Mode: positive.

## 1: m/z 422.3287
strong (>30%): 422.3276 [precursor] 121.1013 [C9H13+] 109.1014 [C8H13+] 95.0857 [C7H11+] 85.0286 [C4H5O2+] 81.0702 [C6H9+]
medium (5-30%): 201.1638 [C15H21+] 161.1326 [C12H17+] 149.0964 [C10H13O+] 147.1168 [C11H15+] 133.1014 [C10H13+] 119.0857 [C9H11+] 107.0857 [C8H11+] 93.0701 [C7H9+]
What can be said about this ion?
Composition C25H44NO4+; not identified further. Likely class: Fatty Acyls. A better scan would help confirm this. Confidence 0.90. tR 307 s.

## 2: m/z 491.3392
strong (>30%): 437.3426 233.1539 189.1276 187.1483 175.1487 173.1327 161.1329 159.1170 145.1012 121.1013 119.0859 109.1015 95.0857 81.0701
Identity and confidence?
Fragments with one fitting formula: 173.1327 C13H17+, 161.1329 C12H17+, 159.1170 C12H15+, 145.1012 C11H13+, 121.1013 C9H13+, 119.0859 C9H11+, 109.1015 C8H13+, 95.0857 C7H11+, 81.0701 C6H9+. tR 237 s.

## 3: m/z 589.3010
strong (>30%): 465.2249 [C26H31N3O5+•] 464.2166 [C26H30N3O5+] 122.0272
medium (5-30%): 589.2999 [precursor] 466.2318 [C26H32N3O5+] 423.3253 406.2116 [C24H28N3O3+] 348.2077 [C22H26N3O+] 346.1922 [C22H24N3O+] 189.1637 [C14H21+] 95.0858 [C7H11+] 93.0700 [C7H9+] 86.0967 [C5H12N+] 81.0702 [C6H9+]
What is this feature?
Ion formula probably C33H41N4O6+. Another ion of the same compound would help confirm this. Confidence 0.63. tR 226 s.

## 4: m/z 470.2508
strong (>30%): 285.2424 [C17H33O3+] 155.0106 [C3H8O5P+] 106.0499 [C3H8NO3+] 95.0856 [C7H11+] 88.0395 [C3H6NO2+]
medium (5-30%): 365.2090 [C17H34O6P+] 286.2450 161.1328 [C12H17+] 159.1169 [C12H15+] 121.1013 [C9H13+] 119.0854 [C9H11+] 109.1014 [C8H13+] 107.0856 [C8H11+] 81.0702 [C6H9+]
Best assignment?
Likely the lipid LPS 14:0 (C20H40NO9P, [M+H]+). Confidence 0.86. tR 291 s.

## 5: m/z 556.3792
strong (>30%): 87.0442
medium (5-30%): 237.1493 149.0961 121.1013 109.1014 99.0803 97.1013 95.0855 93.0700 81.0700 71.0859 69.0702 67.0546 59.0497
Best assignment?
Ranked ion formulas (unconfirmed): C37H50NO3+, score 0.58. Assuming C37H50NO3+: assigned ions: 237.1493 C14H21O3+, 149.0961 C10H13O+, 121.1013 C9H13+, 109.1014 C8H13+, 99.0803 C6H11O+, 97.1013 C7H13+, 95.0855 C7H11+, 93.0700 C7H9+, 87.0442 C4H7O2+, 81.0700 C6H9+, 71.0859 C5H11+, 69.0702 C5H9+, 67.0546 C5H7+, 59.0497 C3H7O+. tR 307 s.

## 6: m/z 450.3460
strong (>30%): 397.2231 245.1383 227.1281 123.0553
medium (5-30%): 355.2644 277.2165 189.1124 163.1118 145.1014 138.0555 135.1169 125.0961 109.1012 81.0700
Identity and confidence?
Fragments with one fitting formula: 145.1014 C11H13+, 138.0555 C7H8NO2+, 135.1169 C10H15+, 109.1012 C8H13+, 81.0700 C6H9+. tR 226 s.

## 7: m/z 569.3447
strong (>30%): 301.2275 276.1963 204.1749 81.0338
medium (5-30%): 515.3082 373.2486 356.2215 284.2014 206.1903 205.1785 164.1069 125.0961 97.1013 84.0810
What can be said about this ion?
Fragments with one fitting formula: 97.1013 C7H13+, 84.0810 C5H10N+, 81.0338 C5H5O+. Ranked ion formulas (unconfirmed): C29H49N2O9+, score 0.18. tR 253 s.

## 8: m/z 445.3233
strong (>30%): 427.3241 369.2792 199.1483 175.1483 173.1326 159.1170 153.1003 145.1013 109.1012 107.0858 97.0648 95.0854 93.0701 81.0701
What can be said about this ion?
Fragments with one fitting formula: 173.1326 C13H17+, 159.1170 C12H15+, 145.1013 C11H13+, 109.1012 C8H13+, 107.0858 C8H11+, 95.0854 C7H11+, 93.0701 C7H9+, 81.0701 C6H9+. tR 254 s.

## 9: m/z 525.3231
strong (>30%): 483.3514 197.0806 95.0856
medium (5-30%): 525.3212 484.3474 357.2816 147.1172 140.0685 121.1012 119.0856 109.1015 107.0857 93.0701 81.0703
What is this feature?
Fragments with one fitting formula: 147.1172 C11H15+, 121.1012 C9H13+, 119.0856 C9H11+, 109.1015 C8H13+, 107.0857 C8H11+, 95.0856 C7H11+, 93.0701 C7H9+, 81.0703 C6H9+. tR 275 s.

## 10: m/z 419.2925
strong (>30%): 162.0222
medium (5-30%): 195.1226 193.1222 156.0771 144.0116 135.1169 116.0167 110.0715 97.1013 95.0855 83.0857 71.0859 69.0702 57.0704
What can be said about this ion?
Composition C27H40NaO2+; not identified further. Another ion of the same compound would help confirm this. Much of the strong signal is not assigned to this ion. tR 295 s.

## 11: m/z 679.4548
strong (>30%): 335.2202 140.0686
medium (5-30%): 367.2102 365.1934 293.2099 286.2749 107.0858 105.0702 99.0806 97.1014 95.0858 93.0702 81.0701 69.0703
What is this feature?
Fragments with one fitting formula: 107.0858 C8H11+, 105.0702 C8H9+, 99.0806 C6H11O+, 97.1014 C7H13+, 95.0858 C7H11+, 93.0702 C7H9+, 81.0701 C6H9+, 69.0703 C5H9+. tR 297 s.

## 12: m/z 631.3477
strong (>30%): 193.1588 [C13H21O+] 187.1480 [C14H19+] 175.1485 [C13H19+] 173.1326 [C13H17+] 159.1170 [C12H15+] 149.0965 [C10H13O+] 145.1016 [C11H13+] 135.1169 [C10H15+] 119.0858 [C9H11+] 107.0855 [C8H11+] 95.0858 [C7H11+]
medium (5-30%): 161.1327 [C12H17+] 133.1013 [C10H13+] 109.1011 [C8H13+]
What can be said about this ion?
Ion formula probably C35H51O10+. Confidence 0.53. tR 243 s.

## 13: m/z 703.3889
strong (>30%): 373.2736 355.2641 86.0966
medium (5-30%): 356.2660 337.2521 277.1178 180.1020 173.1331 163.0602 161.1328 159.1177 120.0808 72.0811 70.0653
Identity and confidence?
Fragments with one fitting formula: 173.1331 C13H17+, 161.1328 C12H17+, 159.1177 C12H15+, 120.0808 C8H10N+, 86.0966 C5H12N+, 72.0811 C4H10N+, 70.0653 C4H8N+. tR 209 s.

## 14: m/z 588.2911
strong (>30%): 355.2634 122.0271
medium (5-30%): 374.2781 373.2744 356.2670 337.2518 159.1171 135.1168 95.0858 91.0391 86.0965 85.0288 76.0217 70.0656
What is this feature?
Fragments with one fitting formula: 159.1171 C12H15+, 135.1168 C10H15+, 95.0858 C7H11+, 91.0391 C3H7O3+, 86.0965 C5H12N+, 85.0288 C4H5O2+, 70.0656 C4H8N+. tR 215 s.

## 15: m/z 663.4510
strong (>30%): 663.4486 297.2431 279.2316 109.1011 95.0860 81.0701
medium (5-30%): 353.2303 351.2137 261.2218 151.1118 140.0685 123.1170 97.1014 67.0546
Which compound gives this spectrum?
Fragments with one fitting formula: 123.1170 C9H15+, 109.1011 C8H13+, 97.1014 C7H13+, 95.0860 C7H11+, 81.0701 C6H9+, 67.0546 C5H7+. tR 297 s.

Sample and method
Sample origin: Mus musculus
MS platform: Q Exactive
Preparation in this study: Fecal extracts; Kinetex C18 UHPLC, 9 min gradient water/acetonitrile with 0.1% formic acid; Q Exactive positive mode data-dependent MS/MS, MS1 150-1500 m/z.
Method: C18 UHPLC, Q Exactive, positive mode
Strain: C57BL/6N
Material: feces
Project: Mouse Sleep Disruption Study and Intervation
Tags: Sleep Disruption
